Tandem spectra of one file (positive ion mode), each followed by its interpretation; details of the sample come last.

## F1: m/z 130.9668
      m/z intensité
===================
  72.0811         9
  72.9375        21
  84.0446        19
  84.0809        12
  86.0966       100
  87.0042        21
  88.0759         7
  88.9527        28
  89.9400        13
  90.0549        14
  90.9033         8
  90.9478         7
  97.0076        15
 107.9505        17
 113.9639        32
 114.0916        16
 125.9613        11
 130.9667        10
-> Reads as iron adduct ion (FeC2H5NO2+). RT 53 s.

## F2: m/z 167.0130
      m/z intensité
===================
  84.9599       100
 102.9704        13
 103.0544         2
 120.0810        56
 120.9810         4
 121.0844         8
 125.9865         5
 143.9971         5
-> Reads as calcium adduct ion (CaC5H7N2O2+). RT 41 s.

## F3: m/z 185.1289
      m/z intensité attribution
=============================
  55.9349         2
  84.9599        14
  98.0602         5 C5H8NO+ loss of C4H9NO
 100.0758         7 C5H10NO+ loss of C4H7NO
 102.9705         2
 114.9564         3
 116.9722         3
 117.9800         4
 125.1077        26 C7H13N2+ loss of C2H4O2
 126.0917       100 C7H12NO+ loss of C2H5NO
 127.0950         8
 128.9511         3
 143.1183        14 C7H15N2O+ loss of C2H2O
 143.9972         2
 162.0074         2
 163.9404         3
 185.1289        20 precursor
-> Tentatively N-[3-(2-oxopyrrolidin-1-yl)propyl]acetamide, CC(=O)NCCCN1CCCC1=O (C9H16N2O2, [M+H]+). RT 43 s.
Chance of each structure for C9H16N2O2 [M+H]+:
  N-[3-(2-oxopyrrolidin-1-yl)propyl]acetamide, CC(=O)NCCCN1CCCC1=O: 51%
  something else: 49%

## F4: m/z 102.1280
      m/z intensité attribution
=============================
  56.9653         4
  57.0704         7 C4H9+ loss of C2H7N
  58.0656         4 C3H8N+ loss of C3H8
  60.0449         2
  72.0811         2 C4H10N+ loss of C2H6
  74.0604         1
  74.0968        13 C4H12N+ loss of C2H4
  75.1001         1
  79.0181         1
  84.0810         1
  84.9599         6
  85.0286         1
  85.0650         1
  88.0233         1
 102.1279       100 precursor
-> C6H16N+; most likely C6H15N as [M+H]+. No structure assigned. RT 48 s.
Chance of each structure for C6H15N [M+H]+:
  Triethylamine, CCN(CC)CC: 60%
  something else: 40%

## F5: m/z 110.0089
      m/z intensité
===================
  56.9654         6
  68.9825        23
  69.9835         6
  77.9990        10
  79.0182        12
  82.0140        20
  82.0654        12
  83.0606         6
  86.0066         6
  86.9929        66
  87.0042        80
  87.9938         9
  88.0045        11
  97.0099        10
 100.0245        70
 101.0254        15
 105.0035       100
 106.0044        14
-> Reads as magnesium adduct ion (MgC3H4NO2+). RT 55 s.

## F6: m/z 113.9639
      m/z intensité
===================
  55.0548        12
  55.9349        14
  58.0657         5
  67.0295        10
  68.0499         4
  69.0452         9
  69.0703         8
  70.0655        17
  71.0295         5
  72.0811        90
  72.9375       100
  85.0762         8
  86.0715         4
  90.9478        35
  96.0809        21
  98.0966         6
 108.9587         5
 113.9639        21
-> Reads as iron adduct ion (FeC2H4NO+). This scan alone may not settle the call. RT 52 s.

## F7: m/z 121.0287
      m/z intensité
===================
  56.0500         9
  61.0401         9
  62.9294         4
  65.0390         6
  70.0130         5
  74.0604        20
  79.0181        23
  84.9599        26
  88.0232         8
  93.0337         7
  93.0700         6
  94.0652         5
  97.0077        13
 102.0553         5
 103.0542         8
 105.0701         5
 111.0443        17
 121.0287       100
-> Ion formula probably C7H5O2+. RT 45 s.

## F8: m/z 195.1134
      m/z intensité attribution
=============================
  58.0656         6  C3H8N+
  70.0654        39  C4H8N+
  89.0597         2
  98.0602        12 C5H8NO+ loss of C5H7NO
 121.0286        71 C7H5O2+ loss of C3H10N2
 122.0319         2
 125.9644         1
 126.9723         2
 135.0443        11 C8H7O2+ loss of C2H8N2
 136.0477         2
 149.9617         4
 152.0709         3
 172.9434         2
 172.9775         2
 195.1133       100 precursor
-> Tentatively O=C1C2CCCN2C(=O)C2CCCN12 or a related isomer (C10H14N2O2, [M+H]+). RT 51 s.
Chance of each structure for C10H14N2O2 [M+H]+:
  O=C1C2CCCN2C(=O)C2CCCN12: 52%
  C=CCC1NC(=O)C2CCCN2C1=O: 4%
  something else: 44%

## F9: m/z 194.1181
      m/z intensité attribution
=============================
  58.0657        14  C3H8N+
  70.0654         5  C4H8N+
  85.9458         3
  89.0598         5
 120.0447         7 C7H6NO+ loss of C4H10O
 121.0287       100 C7H5O2+ loss of C4H11N
 124.0433         3
 130.0173         4
 131.9514         3
 134.0604         7 C8H8NO+ loss of C3H8O
 135.0444        42 C8H7O2+ loss of C3H9N
 136.0477         3
 149.9617         4
 162.0552         5
 163.0584         4
 170.9733         4
 172.9779         6
 194.1181        82 precursor
-> Ion formula probably C11H16NO2+. RT 48 s.
Chance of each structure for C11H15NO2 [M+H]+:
  3-(dimethylamino)-1-(4-hydroxyphenyl)propan-1-one, CN(C)CCC(=O)c1ccc(O)cc1: 7%
  3,4-Methylenedioxy-N-methylamphetamine (MDMA), CNC(C)Cc1ccc2c(c1)OCO2: 5%
  something else: 88%

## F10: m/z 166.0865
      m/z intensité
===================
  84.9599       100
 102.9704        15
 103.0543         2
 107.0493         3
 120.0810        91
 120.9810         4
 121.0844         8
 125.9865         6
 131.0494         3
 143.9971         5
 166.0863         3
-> Likely Phenylalanine, NC(Cc1ccccc1)C(=O)O (C9H11NO2, [M+H]+). Some main peaks are unassigned, so the spectrum may be mixed. RT 40 s.

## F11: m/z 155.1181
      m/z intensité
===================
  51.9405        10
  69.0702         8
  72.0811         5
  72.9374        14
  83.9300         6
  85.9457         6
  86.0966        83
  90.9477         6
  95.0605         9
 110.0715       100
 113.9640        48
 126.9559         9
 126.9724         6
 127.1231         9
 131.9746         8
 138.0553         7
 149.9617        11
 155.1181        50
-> Ion formula probably C8H15N2O+. RT 43 s.

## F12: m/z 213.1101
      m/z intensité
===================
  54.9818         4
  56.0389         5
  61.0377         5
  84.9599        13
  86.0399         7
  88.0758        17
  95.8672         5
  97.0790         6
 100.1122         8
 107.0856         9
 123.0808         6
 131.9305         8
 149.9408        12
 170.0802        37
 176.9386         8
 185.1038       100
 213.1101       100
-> Fragments with one fitting formula: 88.0758 C4H10NO+. RT 43 s.

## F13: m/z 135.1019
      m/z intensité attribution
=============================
  55.9350        23
  59.0499         6 C3H7O+ loss of C3H8O2
  72.9374         6
  73.0651       100 C4H9O+ loss of C2H6O2
  74.0240         7
  74.0685         6
  89.0599        15 C4H9O2+ loss of C2H6O
  90.9479         8
  91.0545        23
  95.9037         6
  97.0074         8
 108.9586         6
 114.8605         6
-> Likely 2-(2-Ethoxyethoxy)ethanol, CCOCCOCCO (C6H14O3, [M+H]+). RT 50 s.
Chance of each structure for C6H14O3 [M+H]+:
  2-(2-Ethoxyethoxy)ethanol, CCOCCOCCO: 80%
  something else: 20%

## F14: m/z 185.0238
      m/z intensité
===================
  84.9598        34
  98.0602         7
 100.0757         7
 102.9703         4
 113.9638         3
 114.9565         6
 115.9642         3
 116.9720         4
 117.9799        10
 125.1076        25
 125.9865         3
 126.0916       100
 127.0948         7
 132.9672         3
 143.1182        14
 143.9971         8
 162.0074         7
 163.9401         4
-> Reads as inorganic or metal-containing ion. This scan alone may not settle the call. RT 41 s.

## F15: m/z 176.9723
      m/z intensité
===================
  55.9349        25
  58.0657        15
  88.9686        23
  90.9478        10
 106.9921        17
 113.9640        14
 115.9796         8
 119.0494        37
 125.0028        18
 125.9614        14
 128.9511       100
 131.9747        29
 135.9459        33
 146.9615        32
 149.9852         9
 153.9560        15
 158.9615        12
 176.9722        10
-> Reads as inorganic or metal-containing ion. RT 54 s.

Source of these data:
Sample origin: Homo sapiens
Acquired on: Q Exactive
Material: serum
Data set: U19 T1000 Serum Untargeted Metabolomics
